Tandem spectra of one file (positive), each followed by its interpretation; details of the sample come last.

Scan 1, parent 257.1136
239.1523 (340)  234.9558 (161)  217.9619 (157)  216.9536 (97)  200.9218 (81)  194.9465 (85)  185.0143 (96)  170.8841 (102)  168.9404 (88)  166.0500 (708)[C8H8NO3+ loss of C3H9NO2]  163.0400 (606)[C9H7O3+ loss of C2H10N2O2]  140.0686 (1000)  138.9208 (79)  138.0566 (399)  133.0878 (351)[C9H11N+•]  123.1169 (932)[C9H15+]  95.0867 (111)  89.0607 (527)[C4H9O2+]  86.0971 (124)[C5H12N+]  84.9605 (418)  84.0817 (321)[C5H10N+]  81.0706 (174)[C6H9+]
Identity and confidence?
Best ion formula, uncertain: C11H17N2O5+. A better scan would help confirm this. Estimated probability 0.75. RT = 1.0 min

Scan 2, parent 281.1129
249.0910 (149)  235.1443 (234)  228.0251 (77)  221.0920 (178)[C11H13N2O3+ loss of C2H4O2]  220.0879 (138)  204.0659 (336)[C11H10NO3+ loss of C2H7NO2]  194.1030 (128)  194.0841 (385)  193.0974 (1000)[C10H13N2O2+ loss of C3H4O3]  177.0758 (33)  176.0709 (342)[C10H10NO2+]  165.0765 (97)  164.0708 (628)[C9H10NO2+]  161.0604 (132)[C10H9O2+]  159.0459 (85)  158.9978 (33)  148.0777 (79)  147.0442 (131)[C9H7O2+]  134.0615 (90)  133.0666 (65)  121.0297 (69)  84.9607 (86)
Identity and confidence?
Best ion formula, uncertain: C13H17N2O5+. Estimated probability 0.61. RT = 0.9 min

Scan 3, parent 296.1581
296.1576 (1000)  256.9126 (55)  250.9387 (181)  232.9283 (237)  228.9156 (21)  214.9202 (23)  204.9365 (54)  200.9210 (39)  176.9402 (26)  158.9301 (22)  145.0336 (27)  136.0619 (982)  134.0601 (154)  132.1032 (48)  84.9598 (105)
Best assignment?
The ion is C12H23N3NaO4+. Another ion of the same compound would help confirm this. RT = 1.0 min

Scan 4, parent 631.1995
415.8860 (58)  402.9478 (49)  332.0812 (74)[C9H18NO12+]  324.2085 (56)  318.1014 (63)  314.0696 (80)  286.0770 (56)[C8H16NO10+]  273.0791 (68)  266.9712 (59)  258.0797 (105)[C17H10N2O+•]  250.7441 (54)  208.0633 (85)  194.0482 (88)  176.0731 (52)  166.0502 (1000)[C8H8NO3+]  164.9779 (49)[C2HN2O7+]  152.0728 (59)  139.0405 (52)  138.0570 (428)  114.9215 (52)  110.0609 (53)[C6H8NO+]  81.0346 (54)
What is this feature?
Best ion formula, uncertain: C26H35N2O16+. Another ion of the same compound would help confirm this. Estimated probability 0.63. RT = 1.0 min

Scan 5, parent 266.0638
266.0634 (1000)[C10H13NNaO6+ (precursor)]  248.0526 (139)[C10H11NNaO5+ loss of H2O]  235.0446 (106)[C9H10NNaO5+•]  234.0374 (525)[C9H9NNaO5+ loss of CH4O]  220.0618 (98)  218.0457 (60)  204.1048 (68)  192.0654 (63)[C10H10NO3+ loss of H3NaO3]  188.0344 (100)[C10H6NO3+ loss of H7NaO3]  178.0615 (54)  177.0550 (243)[C10H9O3+ loss of H4NNaO3]  177.0091 (36)  166.0513 (46)  162.9926 (53)  161.0221 (141)  160.0376 (121)[C7H7NNaO2+]  158.9983 (62)  136.0777 (74)  136.0630 (61)  98.9766 (88)  97.0760 (110)  84.9599 (108)
Which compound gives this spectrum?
Best ion formula, uncertain: C10H13NNaO6+. Estimated probability 0.70. RT = 1.0 min

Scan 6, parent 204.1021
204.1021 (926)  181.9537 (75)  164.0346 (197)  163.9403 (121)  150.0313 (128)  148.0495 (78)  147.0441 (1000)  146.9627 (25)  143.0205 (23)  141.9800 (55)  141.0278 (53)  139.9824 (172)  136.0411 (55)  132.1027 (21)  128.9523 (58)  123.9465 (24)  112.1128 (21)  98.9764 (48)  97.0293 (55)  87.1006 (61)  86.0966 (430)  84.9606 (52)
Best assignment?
Best ion formula, uncertain: C12H14NO2+. A better scan would help confirm this. RT = 0.8 min

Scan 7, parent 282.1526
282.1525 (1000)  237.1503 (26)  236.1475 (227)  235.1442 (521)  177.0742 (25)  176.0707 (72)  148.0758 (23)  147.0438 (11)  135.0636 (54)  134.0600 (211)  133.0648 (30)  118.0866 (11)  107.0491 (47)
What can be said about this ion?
Best ion formula, uncertain: C14H21N2O4+. What was isolated is the M+1 isotope of that ion. Estimated probability 0.74. RT = 0.8 min

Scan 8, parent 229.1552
229.1550 (122)[C11H21N2O3+ (precursor)]  218.9318 (39)  200.9212 (54)  198.0498 (96)  189.0438 (24)  183.1131 (161)[C9H15N2O2+ loss of C2H6O]  176.0533 (35)  156.0665 (36)  155.0486 (53)  139.0407 (50)  127.0394 (151)[C6H7O3+]  118.0864 (76)[C5H12NO2+]  117.0754 (64)  116.0707 (1000)[C5H10NO2+]  109.0284 (119)[C6H5O2+]  99.0450 (70)[C5H7O2+]  97.0296 (54)  87.0087 (56)[C3H3O3+]  86.0966 (518)[C5H12N+]  85.0286 (143)[C4H5O2+]  84.0445 (106)[C4H6NO+]  81.0338 (122)[C5H5O+]
Which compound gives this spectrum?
C11H21N2O3+; most likely C11H20N2O3 as [M+H]+. No structure assigned. Likely class: Carboxylic acids and derivatives. Estimated probability 0.87. RT = 1.0 min

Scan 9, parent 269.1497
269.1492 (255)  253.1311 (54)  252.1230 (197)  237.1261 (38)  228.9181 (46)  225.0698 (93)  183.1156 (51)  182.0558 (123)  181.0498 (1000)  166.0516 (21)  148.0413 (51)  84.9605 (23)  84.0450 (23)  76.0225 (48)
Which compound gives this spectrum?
Mass differences fit NH3 to 252.1230. Formula candidates: C13H21N2O4+ (38% of fragment height). If right, neutral C13H20N2O4, [M+H]+. If C13H21N2O4+: fragments: 252.1230 C13H18NO4+, 181.0498 C9H9O4+. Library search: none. RT = 0.9 min

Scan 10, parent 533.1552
426.0974 (155)[C17H20N3O8S+]  408.0944 (89)  372.0933 (98)[C15H18NO10+]  354.0755 (151)[C14H16N3O6S+]  337.0479 (142)[C14H13N2O6S+]  309.0589 (89)  306.0754 (184)  299.0741 (192)[C17H15O3S+]  288.0688 (121)  287.0596 (88)  282.0444 (170)  251.0484 (406)  231.0436 (105)  210.0220 (468)[C9H8NO3S+]  198.0220 (393)[C8H8NO3S+]  196.0428 (745)[C9H10NO2S+]  177.0330 (1000)  166.0500 (126)[C8H8NO3+]  131.0453 (111)[C4H7N2O3+]  130.0498 (229)[C5H8NO3+]  84.0452 (93)[C4H6NO+]  76.0402 (96)[C2H6NO2+]
Best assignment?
C20H29N4O11S+; most likely C20H28N4O11S as [M+H]+. No structure assigned. Likely class: Carboxylic acids and derivatives. Estimated probability 0.81. RT = 0.8 min

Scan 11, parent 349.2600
349.2602 (1000)[C19H33N4O2+ (precursor)]  276.1828 (105)[C16H24N2O2+•]  275.1747 (311)[C16H23N2O2+ loss of C3H10N2]  229.2056 (88)  214.1944 (87)  212.1778 (54)  205.1082 (35)  204.1020 (404)[C12H14NO2+]  171.1516 (191)  171.0672 (45)[C9H7N4+]  169.1337 (274)[C9H17N2O+]  155.1180 (431)[C8H15N2O+]  147.0460 (104)  140.0694 (48)  139.0399 (46)  129.1386 (608)[C7H17N2+]  112.1122 (434)[C7H14N+]  107.0501 (44)[C7H7O+]  100.0758 (360)[C5H10NO+]  98.0965 (303)[C6H12N+]  90.9773 (37)  84.0810 (232)[C5H10N+]
Which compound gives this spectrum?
Best ion formula, uncertain: C19H33N4O2+. Estimated probability 0.61. RT = 0.8 min.
Structure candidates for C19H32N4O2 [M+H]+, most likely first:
  8-(4-hydroxyphenyl)-1,5,9,13-tetrazacycloheptadecan-6-one, OC1=NCCCNCCCCNCCCNC(c2ccc(O)cc2)C1 (in silico), p=9%
  8-(3-hydroxyphenyl)-1,5,9,13-tetrazacycloheptadecan-6-one, O=C1CC(c2cccc(O)c2)NCCCNCCCCNCCCN1, p=4%
  NCCCNCCCCNCCCNC(=O)C=Cc1ccc(O)cc1 (in silico), p=3%
  something else, p=84%

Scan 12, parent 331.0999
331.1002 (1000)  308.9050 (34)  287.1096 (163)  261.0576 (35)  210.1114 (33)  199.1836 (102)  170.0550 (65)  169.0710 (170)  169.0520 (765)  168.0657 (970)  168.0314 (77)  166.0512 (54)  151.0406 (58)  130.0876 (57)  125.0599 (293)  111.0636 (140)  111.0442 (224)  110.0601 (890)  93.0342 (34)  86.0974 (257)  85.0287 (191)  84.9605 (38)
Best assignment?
Mass differences fit CO2 to 287.1096. Fragments with one fitting formula: 168.0657 C8H10NO3+, 125.0599 C7H9O2+, 111.0442 C6H7O2+, 110.0601 C6H8NO+, 85.0287 C4H5O2+. Formula: undetermined. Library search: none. RT = 1.1 min

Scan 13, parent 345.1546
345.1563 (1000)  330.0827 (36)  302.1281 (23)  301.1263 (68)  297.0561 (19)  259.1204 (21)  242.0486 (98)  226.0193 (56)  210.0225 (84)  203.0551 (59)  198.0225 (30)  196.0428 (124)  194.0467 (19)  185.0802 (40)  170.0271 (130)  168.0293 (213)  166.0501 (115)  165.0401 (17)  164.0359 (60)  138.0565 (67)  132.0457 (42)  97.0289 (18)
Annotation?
Fragments with one fitting formula: 97.0289 C5H5O2+. Formula: undetermined. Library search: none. RT = 0.9 min

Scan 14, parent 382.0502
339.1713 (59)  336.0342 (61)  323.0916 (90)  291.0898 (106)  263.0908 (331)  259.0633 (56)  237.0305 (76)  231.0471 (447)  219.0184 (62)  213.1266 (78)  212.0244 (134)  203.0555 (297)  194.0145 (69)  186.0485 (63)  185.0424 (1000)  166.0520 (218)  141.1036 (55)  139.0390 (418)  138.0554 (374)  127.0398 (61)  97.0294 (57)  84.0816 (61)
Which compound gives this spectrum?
Fragments with one fitting formula: 139.0390 C7H7O3+, 138.0554 C7H8NO2+, 127.0398 C6H7O3+. Formula candidates: C15H13FN3O6S+ (83% of fragment height). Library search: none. RT = 0.9 min

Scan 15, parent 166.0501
166.0499 (1000)[C8H8NO3+ (precursor)]  151.0264 (30)[C7H5NO3+•]  143.9969 (10)  141.0546 (7)  140.0705 (6)  138.0548 (29)[C7H8NO2+ loss of CO]  137.0430 (8)  123.0440 (36)[C7H7O2+ loss of HNCO]  122.0600 (30)[C7H8NO+ loss of CO2]  120.9808 (15)  120.0808 (21)  110.0600 (57)[C6H8NO+ loss of C2O2]  107.0365 (5)  102.9702 (34)  95.0491 (50)[C6H7O+ loss of C2HNO2]  84.9598 (161)
Annotation?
Best ion formula, uncertain: C8H8NO3+. Possibly formed in the source. Estimated probability 0.84. RT = 0.8 min

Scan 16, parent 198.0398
181.0326 (130)  180.0292 (1000)[C8H6NO4+ loss of H2O]  179.0533 (44)  176.9832 (48)  174.9855 (45)  158.9615 (73)  153.0379 (54)  152.0343 (637)[C7H6NO3+ loss of CH2O2]  146.9614 (133)  141.0743 (59)  140.0706 (570)  135.9453 (47)  128.9507 (161)  125.0026 (72)  124.0393 (92)[C6H6NO2+ loss of C2H2O3]  123.0443 (45)[C7H7O2+ loss of CHNO3]  109.0285 (66)[C6H5O2+ loss of C2H3NO3]  108.0445 (81)[C6H6NO+ loss of C2H2O4]  100.0757 (61)  96.0445 (287)[C5H6NO+]  88.9686 (44)  81.0337 (134)[C5H5O+]
What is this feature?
C8H8NO5+; most likely C8H7NO5 as [M+H]+. No structure assigned. Estimated probability 0.86. RT = 0.9 min

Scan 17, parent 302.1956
302.1954 (704)[C15H28NO5+ (precursor)]  185.1677 (48)  173.1299 (31)  159.1152 (44)  156.0767 (72)  147.0443 (85)[C9H7O2+]  140.0725 (43)  123.1168 (266)[C9H15+]  110.0724 (35)  103.0959 (75)  102.0914 (1000)[C5H12NO+]  101.0598 (120)[C5H9O2+]  86.0974 (78)[C5H12N+]  84.0815 (41)[C5H10N+]  81.0709 (61)[C6H9+]
Annotation?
Best ion formula, uncertain: C15H28NO5+. A better scan would help confirm this. Estimated probability 0.80. RT = 0.9 min

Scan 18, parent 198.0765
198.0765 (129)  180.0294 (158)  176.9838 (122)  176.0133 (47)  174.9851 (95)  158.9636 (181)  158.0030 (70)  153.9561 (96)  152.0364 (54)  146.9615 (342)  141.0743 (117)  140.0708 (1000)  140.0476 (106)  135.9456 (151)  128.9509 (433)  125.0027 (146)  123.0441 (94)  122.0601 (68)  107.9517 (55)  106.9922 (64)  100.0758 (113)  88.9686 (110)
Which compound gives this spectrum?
Best ion formula, uncertain: C9H12NO4+. A better scan would help confirm this. Some main peaks are unassigned, so the spectrum may be mixed. RT = 1.0 min

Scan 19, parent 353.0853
353.0849 (582)[C14H18NaO9+ (precursor)]  191.0313 (69)[C8H8NaO4+]  186.0487 (29)  185.0422 (443)[C6H10NaO5+]  163.0391 (1000)[C9H7O3+]  145.0285 (79)[C9H5O2+]  135.0456 (42)
Best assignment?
Likely Vanillic acid 4-beta-d-glucoside, COc1cc(C(=O)O)ccc1OC1OC(CO)C(O)C(O)C1O or a close isomer (C14H18O9, [M+Na]+). Estimated probability 0.78. RT = 0.9 min.
Structure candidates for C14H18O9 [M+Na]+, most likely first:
  Vanillic acid 4-beta-d-glucoside, COc1cc(C(=O)O)ccc1OC1OC(CO)C(O)C(O)C1O, p=10%
  something else, p=90%

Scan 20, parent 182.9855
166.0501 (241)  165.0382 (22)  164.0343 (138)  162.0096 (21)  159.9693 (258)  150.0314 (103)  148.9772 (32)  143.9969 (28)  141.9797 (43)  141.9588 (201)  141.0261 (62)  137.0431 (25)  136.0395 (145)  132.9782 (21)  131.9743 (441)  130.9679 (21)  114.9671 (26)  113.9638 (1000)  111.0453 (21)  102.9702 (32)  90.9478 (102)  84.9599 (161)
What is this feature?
Likely inorganic or metal-containing ion. Estimated probability 0.80. RT = 0.9 min

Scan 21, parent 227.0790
227.0793 (502)[C11H12N2NaO2+ (precursor)]  210.0560 (140)  194.0450 (1000)  182.0472 (204)  181.9535 (196)  177.0098 (272)  170.0814 (375)[C9H11N2Na+•]  166.0500 (250)[C9H7N2Na+•]  165.0443 (143)  163.9404 (227)  163.0391 (389)  158.9967 (375)  155.0596 (125)[C10H7N2+ loss of CH5NaO2]  154.0524 (123)[C10H6N2+•]  151.0411 (169)  138.0552 (416)[C7H8NO2+ loss of C4H4NNa]  134.9981 (151)  116.9862 (286)  116.0708 (632)[C5H10NO2+]  98.9754 (303)  96.0056 (166)[C2H3NNaO2+]  86.0967 (414)
What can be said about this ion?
[M+Na]+ of C11H12N2O2, probably Tryptophan, NC(Cc1c[nH]c2ccccc12)C(=O)O. Likely class: Indoles and derivatives. Another ion of the same compound would help confirm this. Estimated probability 0.79. RT = 1.1 min

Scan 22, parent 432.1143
366.0830 (83)[C16H16NO9+ loss of CH6O3]  272.1172 (48)  270.0609 (79)[C11H12NO7+]  254.1066 (59)  253.0535 (103)  252.0500 (770)[C11H10NO6+]  252.0261 (45)  179.0534 (131)  178.0500 (1000)[C9H8NO3+]  176.0724 (35)  166.0523 (37)  152.0727 (41)  150.0549 (92)[C8H8NO2+]  145.0508 (20)  134.0616 (50)  127.0392 (69)[C6H7O3+]  122.0615 (58)  110.0600 (180)[C6H8NO+]  97.0293 (57)[C5H5O2+]  86.0970 (22)  85.0285 (135)[C4H5O2+]
Annotation?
C17H22NO12+; most likely C17H21NO12 as [M+H]+. No structure assigned. Likely class: Organooxygen compounds. Estimated probability 0.85. RT = 0.9 min

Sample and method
Sample origin: Zea mays
Mass spectrometer: Q-Exactive
Preparation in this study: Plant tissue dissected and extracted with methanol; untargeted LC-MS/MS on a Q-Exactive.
Material: corn plant tissue
Extract: methanol
Treatment: untreated control
Project: Corn-Bacillus Interaction V
